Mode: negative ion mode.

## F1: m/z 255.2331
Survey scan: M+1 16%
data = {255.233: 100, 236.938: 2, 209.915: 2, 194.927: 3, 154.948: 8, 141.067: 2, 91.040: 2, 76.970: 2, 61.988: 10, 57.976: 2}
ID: The ion is C16H31O2-. tR 295 s. Energy setting: 77.

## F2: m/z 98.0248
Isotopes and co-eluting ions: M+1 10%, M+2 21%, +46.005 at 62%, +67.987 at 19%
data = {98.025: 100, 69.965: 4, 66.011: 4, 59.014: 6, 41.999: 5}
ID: C4H4NO2-; most likely C4H5NO2 as [M-H]-. No structure assigned. (p = 0.84). tR 296 s. Energy setting: 77.
Ranked candidates for C4H5NO2 [M-H]-: 0.28 Succinimide, O=C1CCC(=O)N1 | 0.05 methyl cyanoacetate, COC(=O)CC#N | 0.67 something else
Peaks: 98.025: C4H4NO2- precursor | 59.014: C2H3O2- loss of C2HN | 41.999: CNO- loss of C3H4O

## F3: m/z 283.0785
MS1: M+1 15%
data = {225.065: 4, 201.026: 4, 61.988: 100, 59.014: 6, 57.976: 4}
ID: Ranked ion formulas (unconfirmed): C8H15N2O9- (54% of fragment height). If C8H15N2O9-: peaks explained: 201.026 C4H9O9-, 59.014 C2H3O2-. tR 297 s. Energy setting: 77.

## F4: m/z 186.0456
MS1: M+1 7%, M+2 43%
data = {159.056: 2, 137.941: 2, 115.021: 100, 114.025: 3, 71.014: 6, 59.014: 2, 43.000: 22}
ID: Unassigned. tR 298 s. Energy setting: 77.

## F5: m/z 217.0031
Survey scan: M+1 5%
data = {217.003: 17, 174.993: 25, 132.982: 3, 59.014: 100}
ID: Mass differences fit C2H2O to 174.993. Fragments with one fitting formula: 59.014 C2H3O2-. Ranked ion formulas (unconfirmed): C4H11O6P2- (48% of fragment height). tR 299 s. Energy setting: 77.

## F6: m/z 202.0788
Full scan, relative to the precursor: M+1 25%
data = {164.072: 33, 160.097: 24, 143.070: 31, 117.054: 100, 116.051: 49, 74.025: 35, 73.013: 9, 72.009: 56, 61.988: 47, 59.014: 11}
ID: No confident match or formula. tR 299 s. Energy setting: 77.

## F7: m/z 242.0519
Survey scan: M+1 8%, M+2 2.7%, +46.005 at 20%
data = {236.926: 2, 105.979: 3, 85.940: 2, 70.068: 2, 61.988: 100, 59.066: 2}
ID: Tentative composition C6H12NO9-. A better scan would help confirm this. (p = 0.82). tR 299 s. Energy setting: 77.

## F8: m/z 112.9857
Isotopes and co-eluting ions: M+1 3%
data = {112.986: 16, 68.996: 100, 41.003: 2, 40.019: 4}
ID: [M-H]- of C2HF3O2, probably Trifluoroacetic acid, O=C(O)C(F)(F)F. Class: Carboxylic acids and derivatives. (p = 0.82). tR 300 s. Energy setting: 77.
Ranked candidates for C2HF3O2 [M-H]-: 0.82 Trifluoroacetic acid, O=C(O)C(F)(F)F | 0.18 something else
Peaks: 112.986: C2F3O2- precursor | 68.996: CF3- loss of CO2

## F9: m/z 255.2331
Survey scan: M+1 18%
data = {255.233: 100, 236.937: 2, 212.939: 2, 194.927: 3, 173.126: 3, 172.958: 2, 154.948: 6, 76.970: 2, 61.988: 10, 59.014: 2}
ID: The ion is C16H31O2-. tR 300 s. Energy setting: 77.

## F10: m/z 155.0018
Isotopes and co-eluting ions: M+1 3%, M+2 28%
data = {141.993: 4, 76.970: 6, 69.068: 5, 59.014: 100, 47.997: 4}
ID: Tentative composition C3H7O5S-. A better scan would help confirm this. (p = 0.87). tR 302 s. Energy setting: 77.
Peaks: 76.970: CHO2S- loss of C2H6O3 | 59.014: C2H3O2- loss of CH4O3S

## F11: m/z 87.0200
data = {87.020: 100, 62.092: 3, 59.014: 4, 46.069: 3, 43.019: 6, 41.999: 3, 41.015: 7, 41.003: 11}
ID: The ion is C2H3N2O2-. The spectrum may be mixed. tR 302 s. Energy setting: 77.

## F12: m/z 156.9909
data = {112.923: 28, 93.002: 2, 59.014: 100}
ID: Mass differences fit H3PO4 to 59.014. Fragments with one fitting formula: 59.014 C2H3O2-. The spectrum may be mixed. tR 302 s. Energy setting: 77.

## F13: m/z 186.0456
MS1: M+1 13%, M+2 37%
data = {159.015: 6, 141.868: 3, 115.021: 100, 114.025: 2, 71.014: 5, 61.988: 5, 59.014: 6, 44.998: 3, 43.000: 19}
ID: No annotation. tR 303 s. Energy setting: 77.

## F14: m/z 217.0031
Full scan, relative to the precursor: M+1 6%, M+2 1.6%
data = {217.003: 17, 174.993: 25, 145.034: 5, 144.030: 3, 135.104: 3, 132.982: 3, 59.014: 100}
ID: Mass differences fit C2H2O to 174.993. Fragments with one fitting formula: 59.014 C2H3O2-. tR 303 s. Energy setting: 77.

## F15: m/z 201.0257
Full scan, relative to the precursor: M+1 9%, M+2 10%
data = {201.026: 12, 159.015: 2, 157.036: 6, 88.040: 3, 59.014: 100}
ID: Ranked ion formulas (unconfirmed): C5H13O4S2- (55% of fragment height). tR 304 s. Energy setting: 77.

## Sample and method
Sample origin: Mus musculus
MS platform: Thermo orbitrap exploris 240
Sample: genotype: MBC knockout; material: differentiated brown adipocytes; treatment: 13C-labelled BCAA (Leu, Ile, Val) tracer; time: 24 h; Cell; chromatography: HILIC; ACQUITY UPLC BEH Amide (100 × 2.1mm, 1.7um)
Project: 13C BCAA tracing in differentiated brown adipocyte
